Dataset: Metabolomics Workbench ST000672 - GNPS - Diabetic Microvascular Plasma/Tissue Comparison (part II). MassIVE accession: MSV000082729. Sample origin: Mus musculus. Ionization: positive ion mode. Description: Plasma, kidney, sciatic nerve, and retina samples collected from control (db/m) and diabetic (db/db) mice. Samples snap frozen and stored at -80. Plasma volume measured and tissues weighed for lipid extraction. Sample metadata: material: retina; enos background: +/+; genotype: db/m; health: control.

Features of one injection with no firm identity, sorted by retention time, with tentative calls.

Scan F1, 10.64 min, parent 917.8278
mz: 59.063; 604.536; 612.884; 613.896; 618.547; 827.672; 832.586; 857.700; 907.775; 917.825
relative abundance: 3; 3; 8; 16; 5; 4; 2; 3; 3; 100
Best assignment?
Composition C57H109N2O6+; not identified further. This ion alone may not settle the call.

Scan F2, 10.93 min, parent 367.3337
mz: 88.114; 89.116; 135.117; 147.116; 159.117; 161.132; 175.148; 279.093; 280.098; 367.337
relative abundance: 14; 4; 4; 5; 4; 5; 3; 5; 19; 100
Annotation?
Fragments with one fitting formula: 161.132 C12H17+, 159.117 C12H15+, 135.117 C10H15+.

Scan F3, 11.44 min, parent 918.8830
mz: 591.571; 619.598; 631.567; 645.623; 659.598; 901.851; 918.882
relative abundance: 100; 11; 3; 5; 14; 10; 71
assignment: C39H75O3+; -; -; C43H81O3+; -; -; precursor
Which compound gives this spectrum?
Likely formula C59H112O5 ([M+NH4]+, ion C59H116NO5+). (p = 1.00)

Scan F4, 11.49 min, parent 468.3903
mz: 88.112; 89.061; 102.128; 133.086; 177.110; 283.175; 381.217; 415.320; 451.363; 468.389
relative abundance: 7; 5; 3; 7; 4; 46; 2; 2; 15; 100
assignment: -; -; -; -; -; C12H27O7+ loss of C12H27N; -; -; C24H51O7+ loss of NH3; precursor
What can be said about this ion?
Tentatively Hexaethylene glycol monododecyl ether, CCCCCCCCCCCCOCCOCCOCCOCCOCCOCCO or a related isomer (C24H50O7, [M+NH4]+). (p = 0.51).
Structure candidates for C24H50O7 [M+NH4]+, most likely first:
  0.27 Hexaethylene glycol monododecyl ether, CCCCCCCCCCCCOCCOCCOCCOCCOCCOCCO
  0.04 CCCCCCCCCCC(C)OCCOCCOCCOCCOCCOCCO (in silico)
  0.03 CCCCCCCC(CCCC)OCCOCCOCCOCCOCCOCCO
  0.66 not listed

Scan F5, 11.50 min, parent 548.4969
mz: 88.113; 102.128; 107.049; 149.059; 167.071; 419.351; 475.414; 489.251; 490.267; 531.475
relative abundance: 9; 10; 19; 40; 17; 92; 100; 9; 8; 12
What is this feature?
Fragments with one fitting formula: 102.128 C6H16N+, 88.113 C5H14N+.

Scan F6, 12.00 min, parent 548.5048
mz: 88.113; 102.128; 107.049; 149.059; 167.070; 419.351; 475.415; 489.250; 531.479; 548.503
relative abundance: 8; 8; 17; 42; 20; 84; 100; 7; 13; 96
assignment: -; -; C7H7O+; C9H9O2+; C9H11O3+; C27H47O3+ loss of C8H19N; C31H55O3+ loss of C4H11N; -; C35H63O3+ loss of NH3; precursor
Annotation?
Likely Irganox 1076, CCCCCCCCCCCCCCCCCCOC(=O)CCc1cc(C(C)(C)C)c(O)c(C(C)(C)C)c1 or a close isomer (C35H62O3, [M+NH4]+). Class: Fatty Acyls. (p = 0.87).
Structure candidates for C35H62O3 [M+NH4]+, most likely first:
  0.38 Irganox 1076, CCCCCCCCCCCCCCCCCCOC(=O)CCc1cc(C(C)(C)C)c(O)c(C(C)(C)C)c1
  0.03 octadecyl 3-(2,3-ditert-butyl-4-hydroxyphenyl)propanoate, CCCCCCCCCCCCCCCCCCOC(=O)CCc1ccc(O)c(C(C)(C)C)c1C(C)(C)C
  0.59 not listed

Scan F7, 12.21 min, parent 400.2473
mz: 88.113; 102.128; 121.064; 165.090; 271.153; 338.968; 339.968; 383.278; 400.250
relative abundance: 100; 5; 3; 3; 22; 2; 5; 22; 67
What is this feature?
Tentative formulas, best first: C17H39NO7P+ (53% of fragment height). Fragments with one fitting formula: 88.113 C5H14N+.

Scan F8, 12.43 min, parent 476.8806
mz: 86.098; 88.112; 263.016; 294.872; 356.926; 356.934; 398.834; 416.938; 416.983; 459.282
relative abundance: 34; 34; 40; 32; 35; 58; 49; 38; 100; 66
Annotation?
Losses from the precursor: C6H6 to 398.834. Fragments with one fitting formula: 88.112 C5H14N+.

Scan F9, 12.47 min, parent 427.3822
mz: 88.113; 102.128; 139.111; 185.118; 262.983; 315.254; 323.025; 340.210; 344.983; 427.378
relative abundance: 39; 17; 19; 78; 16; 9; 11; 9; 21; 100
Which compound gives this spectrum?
Fragments with one fitting formula: 102.128 C6H16N+, 88.113 C5H14N+.

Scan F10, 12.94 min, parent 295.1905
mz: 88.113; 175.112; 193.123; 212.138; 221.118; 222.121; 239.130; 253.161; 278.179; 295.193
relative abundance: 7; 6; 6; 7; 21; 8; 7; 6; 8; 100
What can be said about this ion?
Fragments with one fitting formula: 88.113 C5H14N+.

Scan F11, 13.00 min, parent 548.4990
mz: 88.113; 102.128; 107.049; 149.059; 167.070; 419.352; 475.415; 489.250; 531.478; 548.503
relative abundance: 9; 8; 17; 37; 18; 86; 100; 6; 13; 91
assignment: -; -; C7H7O+; C9H9O2+; C9H11O3+; C27H47O3+ loss of C8H19N; C31H55O3+ loss of C4H11N; -; C35H63O3+ loss of NH3; precursor
What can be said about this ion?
Likely Irganox 1076, CCCCCCCCCCCCCCCCCCOC(=O)CCc1cc(C(C)(C)C)c(O)c(C(C)(C)C)c1 or a close isomer (C35H62O3, [M+NH4]+). Class: Fatty Acyls. (p = 0.87).
Structure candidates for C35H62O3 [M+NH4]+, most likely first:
  0.38 Irganox 1076, CCCCCCCCCCCCCCCCCCOC(=O)CCc1cc(C(C)(C)C)c(O)c(C(C)(C)C)c1
  0.03 octadecyl 3-(2,3-ditert-butyl-4-hydroxyphenyl)propanoate, CCCCCCCCCCCCCCCCCCOC(=O)CCc1ccc(O)c(C(C)(C)C)c1C(C)(C)C
  0.59 not listed

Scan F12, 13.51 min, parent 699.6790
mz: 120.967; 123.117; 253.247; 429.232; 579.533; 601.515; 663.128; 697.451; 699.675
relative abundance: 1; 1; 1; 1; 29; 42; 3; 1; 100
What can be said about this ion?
Reads as inorganic or metal-containing ion. (p = 0.80)

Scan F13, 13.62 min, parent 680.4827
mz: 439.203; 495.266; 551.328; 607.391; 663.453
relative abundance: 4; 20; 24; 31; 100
assignment: C26H32O4P+; C30H40O4P+ loss of C12H27N; C34H48O4P+ loss of C8H19N; C38H56O4P+ loss of C4H11N; C42H64O4P+ loss of NH3
What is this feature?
Likely Tris(2,4-di-tert-butylphenyl)phosphate, CC(C)(C)c1ccc(OP(=O)(Oc2ccc(C(C)(C)C)cc2C(C)(C)C)Oc2ccc(C(C)(C)C)cc2C(C)(C)C)c(C(C)(C)C)c1 or a close isomer (C42H63O4P, [M+NH4]+). Class: Organic phosphoric acids and derivatives. (p = 0.78).
Structure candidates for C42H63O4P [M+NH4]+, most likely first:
  0.36 Tris(2,4-di-tert-butylphenyl)phosphate, CC(C)(C)c1ccc(OP(=O)(Oc2ccc(C(C)(C)C)cc2C(C)(C)C)Oc2ccc(C(C)(C)C)cc2C(C)(C)C)c(C(C)(C)C)c1
  0.04 tris(3,5-ditert-butylphenyl) phosphate, CC(C)(C)c1cc(OP(=O)(Oc2cc(C(C)(C)C)cc(C(C)(C)C)c2)Oc2cc(C(C)(C)C)cc(C(C)(C)C)c2)cc(C(C)(C)C)c1
  0.60 not listed

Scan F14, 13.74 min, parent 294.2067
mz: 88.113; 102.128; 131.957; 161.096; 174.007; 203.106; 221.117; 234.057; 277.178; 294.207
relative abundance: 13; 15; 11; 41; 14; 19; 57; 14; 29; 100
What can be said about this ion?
Fragments with one fitting formula: 102.128 C6H16N+, 88.113 C5H14N+.

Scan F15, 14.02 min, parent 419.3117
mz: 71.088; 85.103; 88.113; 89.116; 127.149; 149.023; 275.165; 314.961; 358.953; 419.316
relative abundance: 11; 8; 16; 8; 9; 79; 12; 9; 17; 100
assignment: -; -; -; -; C9H19+; C8H5O3+; C17H23O3+ loss of C9H20O; -; -; precursor
Which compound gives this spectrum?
Tentatively Diisononyl phthalate, CC(C)CCCCCCOC(=O)c1ccccc1C(=O)OCCCCCCC(C)C or a related isomer (C26H42O4, [M+H]+). Class: Benzene and substituted derivatives. (p = 0.54).
Structure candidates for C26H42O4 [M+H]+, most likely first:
  0.54 Diisononyl phthalate, CC(C)CCCCCCOC(=O)c1ccccc1C(=O)OCCCCCCC(C)C
  0.09 Bis(3,5,5-trimethylhexyl) phthalate, CC(CCOC(=O)c1ccccc1C(=O)OCCC(C)CC(C)(C)C)CC(C)(C)C
  0.04 Dinonyl phthalate, CCCCCCCCCOC(=O)c1ccccc1C(=O)OCCCCCCCCC
  0.03 bis(4,6-dimethylheptyl) benzene-1,2-dicarboxylate, CC(C)CC(C)CCCOC(=O)c1ccccc1C(=O)OCCCC(C)CC(C)C
  0.30 not listed

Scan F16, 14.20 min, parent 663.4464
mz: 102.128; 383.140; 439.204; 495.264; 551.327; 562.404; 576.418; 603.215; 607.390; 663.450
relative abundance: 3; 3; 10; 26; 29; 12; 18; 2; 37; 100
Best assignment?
Tentative formulas, best first: C35H69O7P2+ (73% of fragment height). Fragments with one fitting formula: 102.128 C6H16N+.

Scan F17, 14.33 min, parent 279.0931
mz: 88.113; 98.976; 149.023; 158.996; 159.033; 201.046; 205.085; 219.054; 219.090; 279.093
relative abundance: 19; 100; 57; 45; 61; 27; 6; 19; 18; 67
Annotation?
Composition C18H16OP+; not identified further. Some main peaks are unassigned, so the spectrum may be mixed.

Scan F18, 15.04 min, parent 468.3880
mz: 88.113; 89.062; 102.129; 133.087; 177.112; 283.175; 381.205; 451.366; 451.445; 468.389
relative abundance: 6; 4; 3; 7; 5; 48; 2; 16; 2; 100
assignment: -; -; -; -; -; C12H27O7+ loss of C12H27N; -; C24H51O7+ loss of NH3; -; precursor
Identity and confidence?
Best ion formula, uncertain: C24H54NO7+. This spectrum alone may not be enough to confirm it. (p = 0.73)

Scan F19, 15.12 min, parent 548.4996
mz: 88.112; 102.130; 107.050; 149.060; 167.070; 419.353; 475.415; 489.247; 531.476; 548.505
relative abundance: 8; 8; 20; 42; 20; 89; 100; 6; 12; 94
assignment: -; -; C7H7O+; C9H9O2+; C9H11O3+; C27H47O3+ loss of C8H19N; C31H55O3+ loss of C4H11N; -; C35H63O3+ loss of NH3; precursor
What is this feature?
Likely Irganox 1076, CCCCCCCCCCCCCCCCCCOC(=O)CCc1cc(C(C)(C)C)c(O)c(C(C)(C)C)c1 or a close isomer (C35H62O3, [M+NH4]+). (p = 0.86).
Structure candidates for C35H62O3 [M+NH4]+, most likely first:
  0.38 Irganox 1076, CCCCCCCCCCCCCCCCCCOC(=O)CCc1cc(C(C)(C)C)c(O)c(C(C)(C)C)c1
  0.03 octadecyl 3-(2,3-ditert-butyl-4-hydroxyphenyl)propanoate, CCCCCCCCCCCCCCCCCCOC(=O)CCc1ccc(O)c(C(C)(C)C)c1C(C)(C)C
  0.59 not listed

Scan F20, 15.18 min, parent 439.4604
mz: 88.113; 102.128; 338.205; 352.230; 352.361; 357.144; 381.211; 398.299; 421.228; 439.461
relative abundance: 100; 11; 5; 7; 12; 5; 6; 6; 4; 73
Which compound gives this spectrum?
Tentative formulas, best first: C28H59N2O+ (30% of fragment height). Fragments with one fitting formula: 102.128 C6H16N+, 88.113 C5H14N+.

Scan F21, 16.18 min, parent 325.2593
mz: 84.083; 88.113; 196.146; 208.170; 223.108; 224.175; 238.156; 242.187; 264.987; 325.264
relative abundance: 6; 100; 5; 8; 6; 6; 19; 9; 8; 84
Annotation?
Tentative formulas, best first: C17H33N4O2+ (55% of fragment height). Fragments with one fitting formula: 88.113 C5H14N+.

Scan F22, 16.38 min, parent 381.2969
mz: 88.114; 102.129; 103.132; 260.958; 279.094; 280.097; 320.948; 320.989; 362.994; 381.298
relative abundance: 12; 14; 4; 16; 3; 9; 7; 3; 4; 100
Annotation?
Fragments with one fitting formula: 102.129 C6H16N+.

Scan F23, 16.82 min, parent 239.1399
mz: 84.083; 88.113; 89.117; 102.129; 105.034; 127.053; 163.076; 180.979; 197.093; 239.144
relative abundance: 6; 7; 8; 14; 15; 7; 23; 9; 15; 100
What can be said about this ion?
Tentative formulas, best first: C12H19N2O3+ (64% of fragment height). Losses from the precursor: C3H6 to 197.093. Fragments with one fitting formula: 102.129 C6H16N+, 88.113 C5H14N+.

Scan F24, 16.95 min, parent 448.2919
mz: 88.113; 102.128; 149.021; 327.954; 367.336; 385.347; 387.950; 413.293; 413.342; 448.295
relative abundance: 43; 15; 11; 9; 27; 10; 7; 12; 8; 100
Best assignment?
Fragments with one fitting formula: 102.128 C6H16N+, 88.113 C5H14N+.

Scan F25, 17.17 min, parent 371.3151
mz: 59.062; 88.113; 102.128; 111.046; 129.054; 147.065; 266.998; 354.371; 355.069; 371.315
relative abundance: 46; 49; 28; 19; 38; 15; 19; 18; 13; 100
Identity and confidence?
Best ion formula, uncertain: C22H43O4+.

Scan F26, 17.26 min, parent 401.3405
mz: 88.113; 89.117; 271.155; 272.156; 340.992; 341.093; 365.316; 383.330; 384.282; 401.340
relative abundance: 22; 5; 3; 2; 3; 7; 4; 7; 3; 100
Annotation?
Losses from the precursor: H2O to 383.330.

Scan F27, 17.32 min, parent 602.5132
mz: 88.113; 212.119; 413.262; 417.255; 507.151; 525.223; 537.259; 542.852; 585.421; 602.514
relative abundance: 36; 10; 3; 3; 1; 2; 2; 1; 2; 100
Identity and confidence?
Tentative formulas, best first: C38H68NO4+ (43% of fragment height). Fragments with one fitting formula: 88.113 C5H14N+.

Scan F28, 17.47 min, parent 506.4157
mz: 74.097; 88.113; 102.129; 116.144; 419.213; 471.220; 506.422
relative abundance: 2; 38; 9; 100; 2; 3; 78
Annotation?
Fragments with one fitting formula: 116.144 C7H18N+, 102.129 C6H16N+, 88.113 C5H14N+.

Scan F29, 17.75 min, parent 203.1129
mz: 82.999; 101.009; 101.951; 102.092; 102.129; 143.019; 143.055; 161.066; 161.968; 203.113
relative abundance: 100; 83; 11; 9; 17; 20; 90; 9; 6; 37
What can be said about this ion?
Fragments with one fitting formula: 102.092 C5H12NO+.

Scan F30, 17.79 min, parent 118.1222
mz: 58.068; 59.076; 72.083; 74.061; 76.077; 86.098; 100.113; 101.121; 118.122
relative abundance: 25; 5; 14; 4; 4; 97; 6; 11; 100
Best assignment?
Best ion formula, uncertain: C6H16NO+. This ion alone may not settle the call.

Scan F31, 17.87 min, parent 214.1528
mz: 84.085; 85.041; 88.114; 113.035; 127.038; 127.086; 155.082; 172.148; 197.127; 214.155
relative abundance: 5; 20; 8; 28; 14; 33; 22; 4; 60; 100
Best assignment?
Tentative formulas, best first: C8H21N3NaO2+ (45% of fragment height). Losses from the precursor: NH3 to 197.127.

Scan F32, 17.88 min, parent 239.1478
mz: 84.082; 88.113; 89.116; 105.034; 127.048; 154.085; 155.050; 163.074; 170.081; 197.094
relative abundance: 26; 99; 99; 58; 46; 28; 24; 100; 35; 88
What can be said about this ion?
Fragments with one fitting formula: 88.113 C5H14N+.

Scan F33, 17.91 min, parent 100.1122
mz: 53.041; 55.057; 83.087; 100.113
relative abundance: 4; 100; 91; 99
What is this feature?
Composition C6H14N+; not identified further.

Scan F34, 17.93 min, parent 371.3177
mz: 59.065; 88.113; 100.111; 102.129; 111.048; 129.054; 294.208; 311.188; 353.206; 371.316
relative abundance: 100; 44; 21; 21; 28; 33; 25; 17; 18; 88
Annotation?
Fragments with one fitting formula: 102.129 C6H16N+, 88.113 C5H14N+.
